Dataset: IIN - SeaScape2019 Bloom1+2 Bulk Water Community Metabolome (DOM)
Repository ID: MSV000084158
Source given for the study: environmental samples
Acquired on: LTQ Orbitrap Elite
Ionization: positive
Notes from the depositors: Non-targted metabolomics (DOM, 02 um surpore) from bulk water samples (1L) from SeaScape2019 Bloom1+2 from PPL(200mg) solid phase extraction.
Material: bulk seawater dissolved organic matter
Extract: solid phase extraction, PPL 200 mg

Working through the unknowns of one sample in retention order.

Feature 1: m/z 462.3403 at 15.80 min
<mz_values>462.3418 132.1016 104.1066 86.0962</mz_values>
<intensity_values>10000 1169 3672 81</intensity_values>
<label>"precursor" "C6H14NO2+" "C5H14NO+" ""</label>
Annotation: Tentatively LDGCC 14:0, CCCCCCCCCCCCCC(=O)OCC(O)COC(OCC[N+](C)(C)C)C(=O)[O-] or a related isomer (C24H47NO7, [M+H]+).
Possible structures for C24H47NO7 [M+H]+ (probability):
51% LDGCC 14:0, CCCCCCCCCCCCCC(=O)OCC(O)COC(OCC[N+](C)(C)C)C(=O)[O-]
49% something else

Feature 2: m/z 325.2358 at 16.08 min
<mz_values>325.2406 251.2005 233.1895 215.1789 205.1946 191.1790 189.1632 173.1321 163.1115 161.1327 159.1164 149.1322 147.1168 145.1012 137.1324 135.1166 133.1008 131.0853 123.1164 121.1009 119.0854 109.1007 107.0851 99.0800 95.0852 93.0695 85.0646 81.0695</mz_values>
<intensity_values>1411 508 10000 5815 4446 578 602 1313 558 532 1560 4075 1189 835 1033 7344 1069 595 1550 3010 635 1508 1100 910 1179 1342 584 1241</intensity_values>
<label>"" "C16H27O2+" "C16H25O+" "C16H23+" "C15H25+" "C14H23+" "C14H21+" "C13H17+" "C11H15O+" "C12H17+" "C12H15+" "C11H17+" "C11H15+" "C11H13+" "C10H17+" "C10H15+" "C10H13+" "C10H11+" "C9H15+" "C9H13+" "C9H11+" "C8H13+" "C8H11+" "C6H11O+" "C7H11+" "C7H9+" "C5H9O+" "C6H9+"</label>
Annotation: Likely the lipid MG 16:3 (C19H32O4, [M+H]+).

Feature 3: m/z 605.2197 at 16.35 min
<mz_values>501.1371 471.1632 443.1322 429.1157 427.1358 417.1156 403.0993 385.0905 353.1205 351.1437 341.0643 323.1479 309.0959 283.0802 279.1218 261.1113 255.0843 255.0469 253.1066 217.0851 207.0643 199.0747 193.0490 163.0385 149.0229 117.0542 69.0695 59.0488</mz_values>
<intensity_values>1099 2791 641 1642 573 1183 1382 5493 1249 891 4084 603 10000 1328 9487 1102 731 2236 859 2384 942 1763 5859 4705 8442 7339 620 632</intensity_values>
<label>"C25H25O11+" "C25H27O9+" "C23H23O9+" "C22H21O9+" "" "C21H21O9+" "" "C20H17O8+" "" "C18H23O7+" "C18H13O7+" "C17H23O6+" "C15H17O7+" "C13H15O7+" "C15H19O5+" "C15H17O4+" "" "" "C13H17O5+" "C13H13O3+" "C11H11O4+" "C13H11O2+" "C10H9O4+" "C9H7O3+" "C8H5O3+" "C5H9O3+" "C5H9+" "C3H7O+"</label>
Annotation: Ion C30H37O13+, likely [M+H]+ of C30H36O13; structure open.

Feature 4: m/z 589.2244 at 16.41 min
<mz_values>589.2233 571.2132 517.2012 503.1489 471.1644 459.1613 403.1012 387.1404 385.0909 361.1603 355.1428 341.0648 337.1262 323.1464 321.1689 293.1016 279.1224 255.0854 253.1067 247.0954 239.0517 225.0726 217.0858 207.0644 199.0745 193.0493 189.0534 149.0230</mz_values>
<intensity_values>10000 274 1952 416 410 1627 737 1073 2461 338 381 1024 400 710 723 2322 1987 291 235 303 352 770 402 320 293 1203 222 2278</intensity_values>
<label>"precursor" "C28H36NaO11+" "C25H34NaO10+" "" "C25H27O9+" "C22H28NaO9+" "C20H19O9+" "C19H24NaO7+" "" "C18H26NaO6+" "" "" "C17H21O7+" "C15H24NaO6+" "C18H25O5+" "C15H17O6+" "C15H19O5+" "C12H15O6+" "C13H17O5+" "C14H15O4+" "C9H12NaO6+" "C9H14NaO5+" "C13H13O3+" "C11H11O4+" "C13H11O2+" "C10H9O4+" "C11H9O3+" "C8H5O3+"</label>
Annotation: Ion C28H38NaO12+, likely [M+Na]+ of C28H38O12; structure open. A better scan would help confirm this.

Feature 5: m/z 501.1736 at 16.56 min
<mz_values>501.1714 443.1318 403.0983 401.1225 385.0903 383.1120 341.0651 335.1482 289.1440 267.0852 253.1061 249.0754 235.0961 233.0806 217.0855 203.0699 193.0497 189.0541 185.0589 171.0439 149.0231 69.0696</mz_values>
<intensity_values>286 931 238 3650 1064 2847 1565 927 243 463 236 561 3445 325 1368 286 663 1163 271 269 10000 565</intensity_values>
<label>"precursor" "C23H23O9+" "" "C21H21O8+" "C20H17O8+" "C21H19O7+" "C18H13O7+" "C18H23O6+" "" "C13H15O6+" "" "C13H13O5+" "C13H15O4+" "" "C13H13O3+" "" "C10H9O4+" "C11H9O3+" "" "" "C8H5O3+" "C5H9+"</label>
Annotation: Ion C26H29O10+, likely [M+H]+ of C26H28O10; structure open.

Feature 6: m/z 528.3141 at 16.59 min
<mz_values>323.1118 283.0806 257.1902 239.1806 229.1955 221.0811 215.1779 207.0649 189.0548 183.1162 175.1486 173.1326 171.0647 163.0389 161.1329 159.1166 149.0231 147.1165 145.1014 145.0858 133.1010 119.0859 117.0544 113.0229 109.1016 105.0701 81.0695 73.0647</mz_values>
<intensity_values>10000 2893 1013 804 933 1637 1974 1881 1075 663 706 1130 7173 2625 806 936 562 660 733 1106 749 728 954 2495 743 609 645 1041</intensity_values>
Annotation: By mass alone: 171.0647 C8H11O4+, 159.1166 C12H15+, 147.1165 C11H15+, 145.0858 C7H13O3+, 133.1010 C10H13+, 117.0544 C5H9O3+, 113.0229 C5H5O3+, 105.0701 C8H9+, 81.0695 C6H9+, 73.0647 C4H9O+.

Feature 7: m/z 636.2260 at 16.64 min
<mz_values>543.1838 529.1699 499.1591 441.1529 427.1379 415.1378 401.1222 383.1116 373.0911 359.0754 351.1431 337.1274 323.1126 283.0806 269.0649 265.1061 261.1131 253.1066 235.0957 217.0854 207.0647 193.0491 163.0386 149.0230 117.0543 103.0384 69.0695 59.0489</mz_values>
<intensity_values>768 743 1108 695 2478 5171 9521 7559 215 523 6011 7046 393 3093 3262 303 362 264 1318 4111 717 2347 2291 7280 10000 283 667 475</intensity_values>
<label>"C28H31O11+" "C27H29O11+" "C26H27O10+" "C24H25O8+" "C23H23O8+" "C22H23O8+" "C21H21O8+" "C21H19O7+" "" "C18H15O8+" "C18H23O7+" "C17H21O7+" "" "C13H15O7+" "C12H13O7+" "" "" "" "C13H15O4+" "C13H13O3+" "C11H11O4+" "C10H9O4+" "C9H7O3+" "C8H5O3+" "C5H9O3+" "" "C5H9+" "C3H7O+"</label>
Annotation: Ion C30H38NO14+, likely [M+NH4]+ of C30H34O14; structure open. This ion alone may not settle the call.

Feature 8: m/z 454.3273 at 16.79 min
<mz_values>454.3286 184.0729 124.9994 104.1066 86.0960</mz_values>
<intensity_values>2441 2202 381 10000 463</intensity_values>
<label>"precursor" "C5H15NO4P+" "" "C5H14NO+" "C5H12N+"</label>
Annotation: Likely the lipid LPC O-14:0 (C22H48NO6P, [M+H]+).

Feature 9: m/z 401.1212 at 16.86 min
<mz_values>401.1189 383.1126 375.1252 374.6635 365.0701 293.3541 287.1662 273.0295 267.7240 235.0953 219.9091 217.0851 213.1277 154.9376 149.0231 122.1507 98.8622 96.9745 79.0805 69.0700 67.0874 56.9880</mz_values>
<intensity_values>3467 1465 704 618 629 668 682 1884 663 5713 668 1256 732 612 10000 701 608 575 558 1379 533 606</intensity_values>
<label>"precursor" "C21H19O7+" "" "" "" "" "" "" "" "C13H15O4+" "" "C13H13O3+" "C15H17O+" "" "C8H5O3+" "" "" "" "" "C5H9+" "" ""</label>
Annotation: Ion formula probably C21H21O8+. A better scan would help confirm this.

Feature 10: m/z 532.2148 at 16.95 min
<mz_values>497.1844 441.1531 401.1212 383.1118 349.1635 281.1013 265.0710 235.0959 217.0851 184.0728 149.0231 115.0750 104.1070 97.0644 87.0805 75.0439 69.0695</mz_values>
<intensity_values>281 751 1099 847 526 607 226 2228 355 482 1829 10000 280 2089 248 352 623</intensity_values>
<label>"" "C24H25O8+" "C21H21O8+" "C21H19O7+" "C19H25O6+" "C14H17O6+" "" "C13H15O4+" "" "" "C8H5O3+" "C6H11O2+" "" "C6H9O+" "" "" "C5H9+"</label>
Annotation: Ion formula probably C27H34NO10+. This ion alone may not settle the call.

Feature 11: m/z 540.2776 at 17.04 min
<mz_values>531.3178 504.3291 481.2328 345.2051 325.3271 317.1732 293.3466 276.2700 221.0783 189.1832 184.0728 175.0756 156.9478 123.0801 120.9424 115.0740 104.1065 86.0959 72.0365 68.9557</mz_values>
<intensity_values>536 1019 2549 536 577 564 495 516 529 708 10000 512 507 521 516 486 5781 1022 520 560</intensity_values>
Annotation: By mass alone: 123.0801 C8H11O+, 104.1065 C5H14NO+, 86.0959 C5H12N+. Possible markers: 104.1065 (choline).

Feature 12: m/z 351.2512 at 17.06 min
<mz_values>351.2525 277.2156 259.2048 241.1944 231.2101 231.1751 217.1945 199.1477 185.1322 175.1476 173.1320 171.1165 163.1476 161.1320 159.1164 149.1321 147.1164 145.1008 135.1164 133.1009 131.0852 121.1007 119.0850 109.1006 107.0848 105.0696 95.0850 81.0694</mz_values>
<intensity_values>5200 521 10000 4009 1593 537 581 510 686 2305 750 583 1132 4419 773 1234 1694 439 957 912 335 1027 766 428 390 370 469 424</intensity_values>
<label>"precursor" "C18H29O2+" "C18H27O+" "C18H25+" "C17H27+" "" "C16H25+" "" "C14H17+" "C13H19+" "C13H17+" "C13H15+" "C12H19+" "C12H17+" "C12H15+" "C11H17+" "C11H15+" "C11H13+" "C10H15+" "C10H13+" "" "C9H13+" "C9H11+" "C8H13+" "" "" "C7H11+" "C6H9+"</label>
Annotation: Likely the lipid MG 18:4 (C21H34O4, [M+H]+).

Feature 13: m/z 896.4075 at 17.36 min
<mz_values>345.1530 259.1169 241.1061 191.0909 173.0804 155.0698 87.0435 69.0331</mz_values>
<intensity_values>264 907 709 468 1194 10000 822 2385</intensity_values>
<label>"" "C12H19O6+" "C12H17O5+" "C8H15O5+" "C8H13O4+" "C8H11O3+" "C4H7O2+" "C4H5O+"</label>
Annotation: Likely CC(O)CC(=O)OC(C)CC(=O)OC(C)CC(=O)OC(C)CC(=O)OC(C)CC(=O)OC(C)CC(=O)OC(C)CC(=O)OC(C)CC(=O)OC(C)CC(=O)OC(C)CC(=O)O (C40H62O21, [M+NH4]+).
Possible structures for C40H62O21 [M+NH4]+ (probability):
74% CC(O)CC(=O)OC(C)CC(=O)OC(C)CC(=O)OC(C)CC(=O)OC(C)CC(=O)OC(C)CC(=O)OC(C)CC(=O)OC(C)CC(=O)OC(C)CC(=O)OC(C)CC(=O)O
26% something else

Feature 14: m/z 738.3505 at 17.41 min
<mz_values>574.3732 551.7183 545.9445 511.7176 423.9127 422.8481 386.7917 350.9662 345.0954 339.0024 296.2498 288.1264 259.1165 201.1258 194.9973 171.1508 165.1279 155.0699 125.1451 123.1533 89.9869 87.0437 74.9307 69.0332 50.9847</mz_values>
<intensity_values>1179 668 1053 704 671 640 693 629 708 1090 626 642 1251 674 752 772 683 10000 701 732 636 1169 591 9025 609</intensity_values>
<label>"" "" "" "" "" "" "" "C6H7O17+" "C18H17O7+" "C6H11O16+" "" "" "C12H19O6+" "C14H17O+" "" "" "C11H17O+" "C8H11O3+" "" "" "" "C4H7O2+" "" "C4H5O+" ""</label>
Annotation: Ion formula probably C33H56NO17+.

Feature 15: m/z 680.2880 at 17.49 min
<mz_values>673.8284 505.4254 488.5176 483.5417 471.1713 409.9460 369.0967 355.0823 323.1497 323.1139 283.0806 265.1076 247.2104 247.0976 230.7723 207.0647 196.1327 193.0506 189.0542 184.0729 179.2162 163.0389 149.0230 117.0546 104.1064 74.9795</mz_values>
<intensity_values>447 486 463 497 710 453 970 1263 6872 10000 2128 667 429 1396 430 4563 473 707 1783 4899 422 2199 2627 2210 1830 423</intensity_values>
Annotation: By mass alone: 117.0546 C5H9O3+, 104.1064 C5H14NO+. Possible markers: 104.1064 (choline).

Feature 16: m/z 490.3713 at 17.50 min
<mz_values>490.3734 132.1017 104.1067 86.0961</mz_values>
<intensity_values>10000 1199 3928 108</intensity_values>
<label>"precursor" "C6H14NO2+" "C5H14NO+" ""</label>
Annotation: Likely LDGCC 16:0, CCCCCCCCCCCCCCCC(=O)OCC(O)COC(OCC[N+](C)(C)C)C(=O)[O-] or a close isomer (C26H51NO7, [M+H]+).
Possible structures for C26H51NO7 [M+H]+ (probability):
84% LDGCC 16:0, CCCCCCCCCCCCCCCC(=O)OCC(O)COC(OCC[N+](C)(C)C)C(=O)[O-]
16% something else

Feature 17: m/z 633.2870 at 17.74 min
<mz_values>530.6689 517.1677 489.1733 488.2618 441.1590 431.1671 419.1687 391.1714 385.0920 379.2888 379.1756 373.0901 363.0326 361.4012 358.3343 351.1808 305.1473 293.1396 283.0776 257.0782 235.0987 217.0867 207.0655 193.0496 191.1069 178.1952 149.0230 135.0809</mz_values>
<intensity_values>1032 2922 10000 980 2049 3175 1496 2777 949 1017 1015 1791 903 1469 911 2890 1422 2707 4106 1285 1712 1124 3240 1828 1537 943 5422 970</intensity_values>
<label>"" "C26H29O11+" "C25H29O10+" "" "" "" "C22H27O8+" "" "" "" "" "C19H17O8+" "C16H11O10+" "" "" "" "" "" "" "" "" "" "C11H11O4+" "C10H9O4+" "C12H15O2+" "" "C8H5O3+" "C9H11O+"</label>
Annotation: Ion C33H45O12+, likely [M+H]+ of C33H44O12; structure open. A better scan would help confirm this.

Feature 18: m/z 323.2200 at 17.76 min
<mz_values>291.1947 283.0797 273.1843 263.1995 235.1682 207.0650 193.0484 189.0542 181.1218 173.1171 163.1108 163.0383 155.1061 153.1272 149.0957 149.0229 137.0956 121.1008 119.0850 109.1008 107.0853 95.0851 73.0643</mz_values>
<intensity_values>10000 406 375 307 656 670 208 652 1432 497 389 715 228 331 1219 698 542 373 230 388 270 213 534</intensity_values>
<label>"C18H27O3+" "" "" "" "C15H23O2+" "" "" "" "C11H17O2+" "C9H17O3+" "" "C9H7O3+" "" "" "C10H13O+" "C8H5O3+" "C9H13O+" "" "" "" "" "" "C4H9O+"</label>
Annotation: Tentatively the lipid FA 18:4;O2 methyl ester (C19H30O4, [M+H]+).

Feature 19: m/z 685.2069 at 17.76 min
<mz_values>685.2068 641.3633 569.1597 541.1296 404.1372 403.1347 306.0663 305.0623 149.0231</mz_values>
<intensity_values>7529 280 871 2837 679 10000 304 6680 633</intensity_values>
<label>"precursor" "" "C27H30NaO12+" "C25H26NaO12+" "" "C19H24NaO8+" "" "C13H14NaO7+" "C8H5O3+"</label>
Annotation: Ion formula probably C32H38NaO15+.
